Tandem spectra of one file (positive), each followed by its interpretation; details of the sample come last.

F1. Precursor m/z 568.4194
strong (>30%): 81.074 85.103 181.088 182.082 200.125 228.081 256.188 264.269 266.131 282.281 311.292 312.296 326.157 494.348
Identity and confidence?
Tentative composition C32H58NO7+. Retention 581 s.

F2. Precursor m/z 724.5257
strong (>30%): 361.274 [C23H37O3+] 362.278 364.267
medium (5-30%): 107.087 203.180 [C15H23+] 235.099 [C16H13NO+•] 266.285 [C18H36N+] 279.272 363.287 365.263 438.300 [C21H45NO6P+] 519.362 [C31H52O4P+] 583.513 685.434
Identity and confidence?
C41H75NO7P+; most likely C41H74NO7P as [M+H]+. No structure assigned. Likely class: Glycerophospholipids. Retention 639 s.

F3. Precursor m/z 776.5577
strong (>30%): 184.074 [C5H15NO4P+] 385.274 [C25H37O3+] 386.279 [C25H38O3+•]
medium (5-30%): 123.119 187.068 264.270 265.277 307.297 308.303 387.290 [C25H39O3+] 392.294 393.301 [C24H41O4+] 575.553 636.543
Best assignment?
Tentative composition C45H79NO7P+. Likely class: Glycerophospholipids. Retention 556 s.

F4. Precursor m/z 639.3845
strong (>30%): 331.188 [C18H28NaO4+]
medium (5-30%): 53.012 158.950 189.157 233.156 313.179 [C20H25O3+] 331.215 332.189 349.234 [C19H34NaO4+] 439.143 461.161 479.234 494.099 585.360
Which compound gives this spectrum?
Tentative composition C36H56NaO8+. Retention 406 s.

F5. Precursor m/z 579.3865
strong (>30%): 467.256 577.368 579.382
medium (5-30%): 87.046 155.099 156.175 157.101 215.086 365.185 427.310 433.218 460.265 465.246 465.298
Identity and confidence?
Low-mass fragments fit 157.101 C12H13+, 156.175 C10H22N+. Formula: undetermined. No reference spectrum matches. Retention 575 s.

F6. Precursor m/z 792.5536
strong (>30%): 651.534 [C43H71O4+] 652.534
medium (5-30%): 105.068 111.094 124.062 135.082 151.078 168.092 354.284 371.152 385.272 421.286 [C25H42O3P+] 486.142 653.542
Annotation?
C45H79NO8P+; most likely C45H78NO8P as [M+H]+. No structure assigned. Likely class: Glycerophospholipids. Retention 412 s.

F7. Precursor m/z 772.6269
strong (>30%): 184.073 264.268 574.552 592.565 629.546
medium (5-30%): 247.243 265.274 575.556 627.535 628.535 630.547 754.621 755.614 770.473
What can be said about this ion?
Losses from the precursor: C6H12O6 to 592.565. Formula: undetermined. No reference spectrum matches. Retention 524 s.

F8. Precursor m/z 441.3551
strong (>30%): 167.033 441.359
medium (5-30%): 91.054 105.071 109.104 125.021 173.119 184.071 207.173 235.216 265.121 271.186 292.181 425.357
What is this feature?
Low-mass fragments fit 105.071 C8H9+, 91.054 C7H7+. Commonly read as 91.054 (benzyl or tropylium), though other structures fit. Formula: undetermined. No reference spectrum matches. Retention 565 s.

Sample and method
Sample origin: Mus musculus
Acquired on: maXis
Study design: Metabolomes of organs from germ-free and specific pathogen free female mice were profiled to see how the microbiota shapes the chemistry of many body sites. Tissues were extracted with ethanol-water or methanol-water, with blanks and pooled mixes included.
Extract: methanol-water (1:1)
Genotype: germ free
Health: healthy
Method: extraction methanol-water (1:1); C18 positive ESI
Sex: female
Title: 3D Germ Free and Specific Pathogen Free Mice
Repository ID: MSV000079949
